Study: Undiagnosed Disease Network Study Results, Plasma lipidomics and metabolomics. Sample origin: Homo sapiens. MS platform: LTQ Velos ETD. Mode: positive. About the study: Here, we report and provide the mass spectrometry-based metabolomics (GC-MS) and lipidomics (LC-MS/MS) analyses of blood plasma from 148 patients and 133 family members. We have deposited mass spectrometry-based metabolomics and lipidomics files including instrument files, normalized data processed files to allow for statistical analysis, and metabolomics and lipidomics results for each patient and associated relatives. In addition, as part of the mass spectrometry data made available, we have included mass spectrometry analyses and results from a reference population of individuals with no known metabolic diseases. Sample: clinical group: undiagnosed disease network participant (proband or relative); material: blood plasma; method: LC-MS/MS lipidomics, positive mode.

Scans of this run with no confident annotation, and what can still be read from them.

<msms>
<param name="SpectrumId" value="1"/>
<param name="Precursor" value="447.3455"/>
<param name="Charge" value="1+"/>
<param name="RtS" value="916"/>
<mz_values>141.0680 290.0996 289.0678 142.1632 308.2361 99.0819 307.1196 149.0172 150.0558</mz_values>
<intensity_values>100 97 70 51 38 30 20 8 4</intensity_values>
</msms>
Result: Ion formula probably C28H47O4+. A better scan would help confirm this. Much of the strong signal is not assigned to this ion.

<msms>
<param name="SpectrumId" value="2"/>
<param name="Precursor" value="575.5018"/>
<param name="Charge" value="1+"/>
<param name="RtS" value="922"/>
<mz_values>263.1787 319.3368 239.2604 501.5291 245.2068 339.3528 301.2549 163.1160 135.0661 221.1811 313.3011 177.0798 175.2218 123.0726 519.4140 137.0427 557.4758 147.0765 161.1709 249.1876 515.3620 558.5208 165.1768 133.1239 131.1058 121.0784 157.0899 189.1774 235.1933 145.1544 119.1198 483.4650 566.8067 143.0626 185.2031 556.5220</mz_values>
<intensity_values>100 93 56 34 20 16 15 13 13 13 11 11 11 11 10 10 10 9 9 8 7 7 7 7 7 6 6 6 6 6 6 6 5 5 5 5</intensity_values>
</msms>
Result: Ion formula probably C37H67O4+.

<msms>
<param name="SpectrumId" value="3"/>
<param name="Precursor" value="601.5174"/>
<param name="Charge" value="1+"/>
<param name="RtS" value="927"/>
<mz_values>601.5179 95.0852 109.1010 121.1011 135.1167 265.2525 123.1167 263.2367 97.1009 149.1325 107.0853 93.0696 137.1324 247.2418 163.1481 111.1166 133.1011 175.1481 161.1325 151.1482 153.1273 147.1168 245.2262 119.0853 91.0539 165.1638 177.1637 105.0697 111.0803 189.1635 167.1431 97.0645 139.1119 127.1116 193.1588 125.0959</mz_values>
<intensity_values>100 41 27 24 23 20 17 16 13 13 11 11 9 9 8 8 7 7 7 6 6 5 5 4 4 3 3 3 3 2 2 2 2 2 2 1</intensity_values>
<ion>"C39H69O4+ (precursor)" "C7H11+" "C8H13+" "C9H13+" "C10H15+" "C18H33O+" "C9H15+" "C18H31O+" "C7H13+" "C11H17+" "C8H11+" "C7H9+" "C10H17+" "C18H31+" "C12H19+" "C8H15+" "C10H13+" "C13H19+" "C12H17+" "C11H19+" "C10H17O+" "C11H15+" "C18H29+" "C9H11+" "C7H7+" "C12H21+" "C13H21+" "C8H9+" "C7H11O+" "C14H21+" "C11H19O+" "C6H9O+" "C9H15O+" "C8H15O+" "" ""</ion>
</msms>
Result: Ion C39H69O4+, likely [M+H-H2O]+ of C39H70O5; structure open.

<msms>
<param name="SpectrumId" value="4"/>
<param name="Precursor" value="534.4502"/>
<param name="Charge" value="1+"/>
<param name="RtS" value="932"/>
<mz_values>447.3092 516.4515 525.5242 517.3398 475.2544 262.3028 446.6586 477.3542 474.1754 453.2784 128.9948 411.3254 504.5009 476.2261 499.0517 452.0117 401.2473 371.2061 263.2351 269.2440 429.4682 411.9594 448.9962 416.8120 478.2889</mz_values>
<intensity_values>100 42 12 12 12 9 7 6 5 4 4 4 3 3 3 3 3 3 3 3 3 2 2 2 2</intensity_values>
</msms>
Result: Ion formula probably C33H60NO4+. A better scan would help confirm this. Much of the strong signal is not assigned to this ion.

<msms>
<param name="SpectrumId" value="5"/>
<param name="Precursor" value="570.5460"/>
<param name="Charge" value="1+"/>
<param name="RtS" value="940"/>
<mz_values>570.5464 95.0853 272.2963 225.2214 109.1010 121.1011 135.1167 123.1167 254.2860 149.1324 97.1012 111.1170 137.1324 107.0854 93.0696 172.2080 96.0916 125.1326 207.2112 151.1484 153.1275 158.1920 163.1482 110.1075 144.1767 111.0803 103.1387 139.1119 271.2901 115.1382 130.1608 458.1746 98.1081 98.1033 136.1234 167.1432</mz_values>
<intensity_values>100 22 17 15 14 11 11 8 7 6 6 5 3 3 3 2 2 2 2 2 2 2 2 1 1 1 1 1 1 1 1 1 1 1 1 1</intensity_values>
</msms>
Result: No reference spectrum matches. No formula scored well. Fragments with one fitting formula: 163.1482 C12H19+, 153.1275 C10H17O+, 151.1484 C11H19+, 149.1324 C11H17+, 137.1324 C10H17+, 135.1167 C10H15+, 125.1326 C9H17+, 123.1167 C9H15+, 121.1011 C9H13+, 111.1170 C8H15+, 109.1010 C8H13+, 107.0854 C8H11+, 97.1012 C7H13+, 95.0853 C7H11+, 93.0696 C7H9+.

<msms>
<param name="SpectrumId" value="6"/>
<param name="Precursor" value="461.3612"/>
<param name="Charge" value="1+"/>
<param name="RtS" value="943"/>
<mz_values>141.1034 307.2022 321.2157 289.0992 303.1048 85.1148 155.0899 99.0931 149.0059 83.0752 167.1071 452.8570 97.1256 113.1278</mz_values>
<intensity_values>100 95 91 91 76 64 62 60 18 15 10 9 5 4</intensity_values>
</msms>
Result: Ion formula probably C29H49O4+. A better scan would help confirm this. Much of the strong signal is not assigned to this ion.

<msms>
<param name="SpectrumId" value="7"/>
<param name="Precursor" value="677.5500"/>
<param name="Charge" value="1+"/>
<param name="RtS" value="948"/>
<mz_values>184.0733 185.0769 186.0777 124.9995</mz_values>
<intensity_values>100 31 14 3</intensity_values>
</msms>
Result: Likely inorganic or metal-containing ion. A better scan would help confirm this.

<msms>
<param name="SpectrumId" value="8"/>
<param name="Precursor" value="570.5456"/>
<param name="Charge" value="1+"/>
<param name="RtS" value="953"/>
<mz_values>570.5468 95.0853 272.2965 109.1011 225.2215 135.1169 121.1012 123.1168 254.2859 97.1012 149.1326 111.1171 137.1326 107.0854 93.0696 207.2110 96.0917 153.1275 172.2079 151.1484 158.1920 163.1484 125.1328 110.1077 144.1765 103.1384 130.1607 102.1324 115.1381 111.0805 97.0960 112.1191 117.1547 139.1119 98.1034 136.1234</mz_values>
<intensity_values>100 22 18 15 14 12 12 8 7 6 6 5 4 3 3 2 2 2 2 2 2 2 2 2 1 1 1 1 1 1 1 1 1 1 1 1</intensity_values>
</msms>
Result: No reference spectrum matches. No formula scored well. Fragments with one fitting formula: 163.1484 C12H19+, 153.1275 C10H17O+, 151.1484 C11H19+, 149.1326 C11H17+, 137.1326 C10H17+, 135.1169 C10H15+, 125.1328 C9H17+, 123.1168 C9H15+, 121.1012 C9H13+, 111.1171 C8H15+, 109.1011 C8H13+, 107.0854 C8H11+, 97.1012 C7H13+, 95.0853 C7H11+, 93.0696 C7H9+.

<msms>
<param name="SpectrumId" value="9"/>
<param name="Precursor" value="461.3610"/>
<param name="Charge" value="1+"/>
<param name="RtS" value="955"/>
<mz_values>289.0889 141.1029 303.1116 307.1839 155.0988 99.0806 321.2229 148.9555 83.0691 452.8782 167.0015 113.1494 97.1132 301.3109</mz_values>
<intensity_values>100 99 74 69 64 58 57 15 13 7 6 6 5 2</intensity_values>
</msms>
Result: Ion formula probably C29H49O4+. A better scan would help confirm this. Much of the strong signal is not assigned to this ion.

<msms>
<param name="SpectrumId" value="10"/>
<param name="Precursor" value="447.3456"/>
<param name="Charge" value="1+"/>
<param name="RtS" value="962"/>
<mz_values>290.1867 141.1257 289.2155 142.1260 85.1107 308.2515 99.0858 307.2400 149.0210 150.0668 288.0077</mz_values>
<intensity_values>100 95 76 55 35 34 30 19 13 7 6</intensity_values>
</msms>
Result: Composition C28H47O4+; not identified further. Much of the strong signal is not assigned to this ion.

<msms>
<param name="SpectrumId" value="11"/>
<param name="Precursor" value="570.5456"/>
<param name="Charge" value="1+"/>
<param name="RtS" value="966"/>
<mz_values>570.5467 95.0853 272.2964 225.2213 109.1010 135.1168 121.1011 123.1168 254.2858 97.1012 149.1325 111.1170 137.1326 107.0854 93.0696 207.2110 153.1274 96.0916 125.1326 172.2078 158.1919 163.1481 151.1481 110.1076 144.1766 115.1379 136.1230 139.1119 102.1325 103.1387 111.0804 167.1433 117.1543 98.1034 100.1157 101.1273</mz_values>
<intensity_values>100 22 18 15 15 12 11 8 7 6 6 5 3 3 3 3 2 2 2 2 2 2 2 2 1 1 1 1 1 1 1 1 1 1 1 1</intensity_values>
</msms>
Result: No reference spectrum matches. No formula scored well. Fragments with one fitting formula: 163.1481 C12H19+, 153.1274 C10H17O+, 151.1481 C11H19+, 149.1325 C11H17+, 137.1326 C10H17+, 135.1168 C10H15+, 125.1326 C9H17+, 123.1168 C9H15+, 121.1011 C9H13+, 111.1170 C8H15+, 109.1010 C8H13+, 107.0854 C8H11+, 97.1012 C7H13+, 95.0853 C7H11+, 93.0696 C7H9+.

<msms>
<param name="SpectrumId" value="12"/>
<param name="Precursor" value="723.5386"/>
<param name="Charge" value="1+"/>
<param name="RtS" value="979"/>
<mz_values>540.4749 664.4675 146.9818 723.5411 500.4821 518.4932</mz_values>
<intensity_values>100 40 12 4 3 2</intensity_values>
<ion>"" "C36H68NNaO6P+" "C2H5NaO4P+" "C39H77N2NaO6P+ (precursor)" "" ""</ion>
</msms>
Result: A weak lead: SM 34:2;O2, C39H77N2O6P, [M+Na]+.

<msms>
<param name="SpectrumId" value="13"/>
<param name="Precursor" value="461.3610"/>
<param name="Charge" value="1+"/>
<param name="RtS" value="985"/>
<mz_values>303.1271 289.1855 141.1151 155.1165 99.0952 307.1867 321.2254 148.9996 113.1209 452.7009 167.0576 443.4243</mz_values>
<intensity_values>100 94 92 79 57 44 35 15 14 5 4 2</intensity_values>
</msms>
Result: Ion formula probably C29H49O4+. A better scan would help confirm this. Much of the strong signal is not assigned to this ion.

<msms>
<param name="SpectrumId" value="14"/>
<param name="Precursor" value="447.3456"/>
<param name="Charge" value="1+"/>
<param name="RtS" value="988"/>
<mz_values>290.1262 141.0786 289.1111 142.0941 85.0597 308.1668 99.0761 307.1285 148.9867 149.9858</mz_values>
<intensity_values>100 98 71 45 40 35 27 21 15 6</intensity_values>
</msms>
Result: Ion formula probably C28H47O4+. A better scan would help confirm this. Much of the strong signal is not assigned to this ion.

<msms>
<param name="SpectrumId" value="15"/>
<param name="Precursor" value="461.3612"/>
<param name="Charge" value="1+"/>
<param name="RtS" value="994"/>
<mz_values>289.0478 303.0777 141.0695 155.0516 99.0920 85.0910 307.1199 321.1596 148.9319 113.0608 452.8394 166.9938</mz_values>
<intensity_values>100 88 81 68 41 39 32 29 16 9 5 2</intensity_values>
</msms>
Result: Ion formula probably C29H49O4+. A better scan would help confirm this. Much of the strong signal is not assigned to this ion.

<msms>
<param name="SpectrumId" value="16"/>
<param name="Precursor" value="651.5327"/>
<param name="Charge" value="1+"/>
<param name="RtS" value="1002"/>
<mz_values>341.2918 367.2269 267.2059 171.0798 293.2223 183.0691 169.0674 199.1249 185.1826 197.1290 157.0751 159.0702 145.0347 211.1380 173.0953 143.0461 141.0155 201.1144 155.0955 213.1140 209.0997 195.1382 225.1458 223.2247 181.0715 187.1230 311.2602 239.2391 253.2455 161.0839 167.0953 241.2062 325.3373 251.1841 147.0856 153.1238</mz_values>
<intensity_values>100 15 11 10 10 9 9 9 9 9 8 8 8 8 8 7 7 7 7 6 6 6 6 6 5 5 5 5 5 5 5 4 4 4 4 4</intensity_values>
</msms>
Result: Ion formula probably C43H71O4+. A better scan would help confirm this. Much of the strong signal is not assigned to this ion.
